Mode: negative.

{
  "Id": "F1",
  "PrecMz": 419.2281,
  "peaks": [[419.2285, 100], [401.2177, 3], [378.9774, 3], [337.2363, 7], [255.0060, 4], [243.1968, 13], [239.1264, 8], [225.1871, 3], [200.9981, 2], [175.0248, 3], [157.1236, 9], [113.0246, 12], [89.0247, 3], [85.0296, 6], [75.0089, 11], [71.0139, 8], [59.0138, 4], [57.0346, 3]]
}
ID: Ion C20H35O9-, likely [M-H]- of C20H36O9; structure open.
Peak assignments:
m/z 57.0346 C3H5O-
m/z 59.0138 C2H3O2-
m/z 71.0139 C3H3O2-
m/z 75.0089 C2H3O3-
m/z 85.0296 C4H5O2-
m/z 89.0247 C3H5O3-
m/z 113.0246 C5H5O3-
m/z 157.1236 C9H17O2-
m/z 175.0248 C6H7O6-
m/z 225.1871 C14H25O2-
m/z 243.1968 C14H27O3-
m/z 401.2177 C20H33O8- (loss of H2O)
m/z 419.2285 precursor

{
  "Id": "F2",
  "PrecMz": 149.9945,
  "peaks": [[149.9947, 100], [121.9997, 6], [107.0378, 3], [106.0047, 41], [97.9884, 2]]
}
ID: Losses from the precursor: CO to 121.9997, CO2 to 106.0047. Formula: undetermined. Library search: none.

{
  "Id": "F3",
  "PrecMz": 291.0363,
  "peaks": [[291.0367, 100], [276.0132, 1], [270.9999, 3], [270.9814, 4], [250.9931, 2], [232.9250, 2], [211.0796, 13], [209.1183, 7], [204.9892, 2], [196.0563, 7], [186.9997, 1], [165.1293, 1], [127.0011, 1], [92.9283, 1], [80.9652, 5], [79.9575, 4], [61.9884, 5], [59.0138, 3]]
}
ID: Losses from the precursor: SO3 to 211.0796. Formula: undetermined. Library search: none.

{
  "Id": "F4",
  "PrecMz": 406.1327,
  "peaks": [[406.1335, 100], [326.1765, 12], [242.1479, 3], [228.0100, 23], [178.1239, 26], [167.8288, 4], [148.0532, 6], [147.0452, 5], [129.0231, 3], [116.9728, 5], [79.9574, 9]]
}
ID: Losses from the precursor: SO3 to 326.1765. Formula candidates: C20H24NO6S- (73% of fragment height). Top candidate: [M-H]- of C20H25NO6S. Under C20H24NO6S-: fragments: 326.1765 C20H24NO3-, 178.1239 C11H16NO-, 147.0452 C9H7O2-. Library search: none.

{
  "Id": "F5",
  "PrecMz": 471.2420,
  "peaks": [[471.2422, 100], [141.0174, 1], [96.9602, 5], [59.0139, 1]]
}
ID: Ion C24H39O7S-, likely [M-H]- of C24H40O7S; structure open. Class: Steroids and steroid derivatives.
Possible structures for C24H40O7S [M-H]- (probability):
CC(CCCOS(=O)(=O)O)C1CCCC2C1C(O)CC1C2C(O)CC2CC(=O)CCC21C (28%)
Ursodeoxycholic acid 3-sulfate, CC(CCC(=O)O)C1CCC2C3C(O)CC4CC(OS(=O)(=O)O)CCC4(C)C3CCC12C (10%)
CC(CCC(=O)O)C1CCC2C3CCC4CC(O)(OS(=O)(=O)O)CCC4(C)C3CCC12C (9%)
Chenodeoxycholic acid sulfate, CC(CCC(=O)O)C1CCC2C3C(OS(=O)(=O)O)CC4CC(O)CCC4(C)C3CCC12C (7%)
deoxycholic acid sulfate, CC(CCC(=O)OS(=O)(=O)O)C1CCC2C3C(O)CC4CCCCC4(C)C3CC(O)C12C (7%)
not listed (39%)
Peak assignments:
m/z 59.0139 C2H3O2-
m/z 96.9602 HO4S-
m/z 471.2422 precursor

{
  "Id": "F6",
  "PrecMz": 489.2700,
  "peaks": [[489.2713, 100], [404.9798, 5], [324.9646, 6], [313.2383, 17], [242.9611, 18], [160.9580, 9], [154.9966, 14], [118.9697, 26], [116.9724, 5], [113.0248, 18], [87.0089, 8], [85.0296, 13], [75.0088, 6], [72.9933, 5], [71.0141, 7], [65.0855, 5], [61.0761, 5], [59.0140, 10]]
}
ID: Ion C24H41O10-, likely [M-H]- of C24H42O10; structure open.

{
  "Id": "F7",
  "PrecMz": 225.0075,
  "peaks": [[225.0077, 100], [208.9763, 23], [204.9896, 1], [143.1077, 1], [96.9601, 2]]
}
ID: Formula candidates: C6H9O7S- (71% of fragment height). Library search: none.

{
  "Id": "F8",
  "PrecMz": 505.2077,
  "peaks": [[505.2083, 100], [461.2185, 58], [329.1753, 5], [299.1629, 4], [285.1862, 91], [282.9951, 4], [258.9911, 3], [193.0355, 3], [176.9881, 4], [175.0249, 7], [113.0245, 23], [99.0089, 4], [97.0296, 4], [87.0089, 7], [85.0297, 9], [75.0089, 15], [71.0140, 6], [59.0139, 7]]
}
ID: Ion C26H33O10-, likely [M-H]- of C26H34O10; structure open.
Peak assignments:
m/z 59.0139 C2H3O2-
m/z 71.0140 C3H3O2-
m/z 75.0089 C2H3O3-
m/z 85.0297 C4H5O2-
m/z 87.0089 C3H3O3-
m/z 97.0296 C5H5O2-
m/z 99.0089 C4H3O3-
m/z 113.0245 C5H5O3-
m/z 175.0249 C6H7O6-
m/z 176.9881 CH5O10-
m/z 285.1862 C19H25O2-
m/z 329.1753 C20H25O4-
m/z 461.2185 C25H33O8- (loss of CO2)
m/z 505.2083 precursor

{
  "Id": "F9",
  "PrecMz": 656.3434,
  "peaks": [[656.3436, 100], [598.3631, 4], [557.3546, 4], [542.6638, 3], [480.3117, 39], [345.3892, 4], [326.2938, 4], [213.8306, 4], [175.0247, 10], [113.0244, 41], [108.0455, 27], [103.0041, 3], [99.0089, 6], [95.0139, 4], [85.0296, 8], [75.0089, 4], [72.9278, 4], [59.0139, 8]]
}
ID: Tentative composition C36H50NO10-.
Peak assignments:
m/z 59.0139 C2H3O2-
m/z 75.0089 C2H3O3-
m/z 85.0296 C4H5O2-
m/z 95.0139 C5H3O2-
m/z 99.0089 C4H3O3-
m/z 103.0041 C3H3O4-
m/z 108.0455 C6H6NO-
m/z 113.0244 C5H5O3-
m/z 175.0247 C6H7O6-
m/z 480.3117 C30H42NO4-
m/z 656.3436 precursor

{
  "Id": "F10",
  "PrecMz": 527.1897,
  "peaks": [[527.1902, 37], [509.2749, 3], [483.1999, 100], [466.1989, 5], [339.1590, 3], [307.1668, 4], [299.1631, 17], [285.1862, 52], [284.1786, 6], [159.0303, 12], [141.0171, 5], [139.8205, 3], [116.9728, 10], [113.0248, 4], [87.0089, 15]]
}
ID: Ion C26H32NaO10-, likely [M+Na-2H]- of C26H34O10; structure open. Another ion of the same compound would help confirm this.
Peak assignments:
m/z 87.0089 C3H3O3-
m/z 141.0171 C4H6NaO4-
m/z 159.0303 C6H7O5-
m/z 285.1862 C19H25O2-
m/z 299.1631 C17H24NaO3-
m/z 483.1999 C25H32NaO8- (loss of CO2)
m/z 527.1902 precursor

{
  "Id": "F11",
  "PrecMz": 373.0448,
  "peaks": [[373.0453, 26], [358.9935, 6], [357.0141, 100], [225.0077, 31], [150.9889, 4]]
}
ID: Formula candidates: C15H18ClN2O3S2- (76% of fragment height); C11H17O12S- (76% of fragment height); C14H18N2O4PS2- (81% of fragment height). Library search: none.

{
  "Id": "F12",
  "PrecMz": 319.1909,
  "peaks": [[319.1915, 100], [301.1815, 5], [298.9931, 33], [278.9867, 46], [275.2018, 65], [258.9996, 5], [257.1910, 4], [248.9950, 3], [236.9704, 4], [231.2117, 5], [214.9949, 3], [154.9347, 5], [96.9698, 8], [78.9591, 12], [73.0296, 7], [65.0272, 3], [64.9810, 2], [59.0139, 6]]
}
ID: The ion is C19H27O4-.

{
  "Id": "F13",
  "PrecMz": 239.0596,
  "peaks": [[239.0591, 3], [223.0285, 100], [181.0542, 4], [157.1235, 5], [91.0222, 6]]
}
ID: Formula candidates: C8H15O6S- (89% of fragment height). Top candidate: [M-H]- of C8H16O6S. Under C8H15O6S-: fragment formulas: 223.0285 C7H11O6S-, 91.0222 C3H7OS-. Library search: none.

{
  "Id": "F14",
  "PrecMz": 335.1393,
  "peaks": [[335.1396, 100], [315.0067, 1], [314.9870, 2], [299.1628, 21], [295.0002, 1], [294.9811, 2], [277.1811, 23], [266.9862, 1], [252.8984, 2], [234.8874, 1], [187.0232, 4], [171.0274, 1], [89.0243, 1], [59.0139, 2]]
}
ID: Losses from the precursor: HCl to 299.1628. Formula: undetermined. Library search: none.

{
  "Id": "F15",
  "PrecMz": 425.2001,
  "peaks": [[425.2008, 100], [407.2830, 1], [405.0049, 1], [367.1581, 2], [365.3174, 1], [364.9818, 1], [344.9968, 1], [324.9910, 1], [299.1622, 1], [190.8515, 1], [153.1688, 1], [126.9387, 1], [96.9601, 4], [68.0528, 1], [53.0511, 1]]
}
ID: Formula candidates: C22H33O6S- (26% of fragment height). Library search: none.

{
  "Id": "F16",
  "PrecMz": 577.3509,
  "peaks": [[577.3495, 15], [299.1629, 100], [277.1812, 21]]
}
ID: Formula candidates: C29H54O9P- (72% of fragment height). Top candidate: [M-H]- of C29H55O9P. Under C29H54O9P-: fragments: 299.1629 C12H28O6P-, 277.1812 C17H25O3-. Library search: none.

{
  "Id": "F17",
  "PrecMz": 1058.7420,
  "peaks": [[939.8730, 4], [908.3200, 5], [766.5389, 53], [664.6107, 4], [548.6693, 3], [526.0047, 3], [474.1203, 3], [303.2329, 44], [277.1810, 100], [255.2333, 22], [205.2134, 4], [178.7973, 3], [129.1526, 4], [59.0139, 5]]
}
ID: Tentative composition C61H105NO11P-.
Possible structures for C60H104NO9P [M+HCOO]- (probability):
CCC=CCC=CCC=CCC=CCCCCCCC(=O)OC(COC(=O)CCCCCCCCCCCCCCCC)COP(=O)(O)OCCNC(=O)CCCCC=CCC=CCC=CCCCCC (5%)
CCCCCC=CCC=CCC=CCC=CCCCC(=O)OC(COC(=O)CCCCCCCCCCCCCCCC)COP(=O)(O)OCCNC(=O)CCCCC=CCC=CCC=CCCCCC (4%)
CCC=CCC=CCC=CCC=CCCCCCCC(=O)OC(COC(=O)CCCCCCCCCCCCCCCC)COP(=O)(O)OCCNC(=O)CCCCCCCC=CCC=CCC=CCC (4%)
not listed (87%)
Peak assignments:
m/z 59.0139 C2H3O2-
m/z 255.2333 C16H31O2-
m/z 277.1810 C17H25O3-
m/z 303.2329 C20H31O2-
m/z 766.5389 C43H77NO8P-

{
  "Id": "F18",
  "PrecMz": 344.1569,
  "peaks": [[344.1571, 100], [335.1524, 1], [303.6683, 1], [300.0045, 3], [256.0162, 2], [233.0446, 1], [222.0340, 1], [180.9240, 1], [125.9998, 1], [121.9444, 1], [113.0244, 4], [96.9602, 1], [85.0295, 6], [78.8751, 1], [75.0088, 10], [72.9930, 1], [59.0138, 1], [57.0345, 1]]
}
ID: Formula candidates: C12H26NO10- (48% of fragment height). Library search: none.

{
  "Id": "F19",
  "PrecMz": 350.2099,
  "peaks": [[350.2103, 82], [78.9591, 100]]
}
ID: A weak lead: SPBP 16:1;O2, C16H34NO5P, [M-H]-.
Peak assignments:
m/z 78.9591 O3P-
m/z 350.2103 precursor

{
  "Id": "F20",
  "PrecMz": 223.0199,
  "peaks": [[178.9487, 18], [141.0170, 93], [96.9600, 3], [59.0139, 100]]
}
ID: Probably not a sample metabolite as such: salt cluster ion, C6H9O6Na2-.

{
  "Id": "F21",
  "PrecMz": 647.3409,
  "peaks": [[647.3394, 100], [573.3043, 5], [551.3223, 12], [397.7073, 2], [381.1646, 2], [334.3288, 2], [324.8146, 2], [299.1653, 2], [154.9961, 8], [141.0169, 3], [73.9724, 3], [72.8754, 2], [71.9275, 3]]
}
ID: Ion C33H52NaO11-, likely [M+Na-2H]- of C33H54O11; structure open. Class: Steroids and steroid derivatives. Another ion of the same compound would help confirm this.
Peak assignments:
m/z 141.0169 C4H6NaO4-
m/z 154.9961 C4H4NaO5-
m/z 299.1653 C19H23O3-
m/z 573.3043 C30H46NaO9- (loss of C3H6O2)
m/z 647.3394 precursor

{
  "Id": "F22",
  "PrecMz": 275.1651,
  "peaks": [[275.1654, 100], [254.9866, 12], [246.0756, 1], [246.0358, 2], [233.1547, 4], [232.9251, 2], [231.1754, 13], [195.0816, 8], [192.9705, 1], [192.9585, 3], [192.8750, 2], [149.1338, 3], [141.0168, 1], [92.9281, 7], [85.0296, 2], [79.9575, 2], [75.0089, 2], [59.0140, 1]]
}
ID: Ion C17H23O3-, likely [M-H]- of C17H24O3; structure open.
Possible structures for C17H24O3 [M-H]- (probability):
3,5-Di-tert-butyl-4-hydroxycinnamic acid, (E)-, CC(C)(C)c1cc(C=CC(=O)O)cc(C(C)(C)C)c1O (17%)
CC(=O)Oc1c(C)cc2c(c1O)C(C)CCC2C(C)C (4%)
not listed (79%)
Peak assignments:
m/z 59.0140 C2H3O2-
m/z 75.0089 C2H3O3-
m/z 85.0296 C4H5O2-
m/z 149.1338 C11H17-
m/z 195.0816 C14H11O- (loss of C3H12O2)
m/z 231.1754 C16H23O- (loss of CO2)
m/z 233.1547 C15H21O2- (loss of C2H2O)
m/z 275.1654 precursor

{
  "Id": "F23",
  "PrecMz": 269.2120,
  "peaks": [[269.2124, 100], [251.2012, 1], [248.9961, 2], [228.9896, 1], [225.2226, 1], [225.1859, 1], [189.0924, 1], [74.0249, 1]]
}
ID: Tentative composition C16H29O3-. This spectrum alone may not be enough to confirm it.

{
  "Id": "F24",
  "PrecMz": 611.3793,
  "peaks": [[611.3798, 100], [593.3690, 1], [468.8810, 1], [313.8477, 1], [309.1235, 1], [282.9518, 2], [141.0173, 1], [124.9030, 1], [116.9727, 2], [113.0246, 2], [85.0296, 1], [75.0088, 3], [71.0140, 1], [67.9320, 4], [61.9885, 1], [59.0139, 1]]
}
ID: Tentative composition C33H55O10-.

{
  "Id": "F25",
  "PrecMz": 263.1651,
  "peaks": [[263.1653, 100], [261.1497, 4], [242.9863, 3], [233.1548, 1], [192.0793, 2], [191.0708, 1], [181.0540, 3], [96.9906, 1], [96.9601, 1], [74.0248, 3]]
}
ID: Tentative composition C16H23O3-.
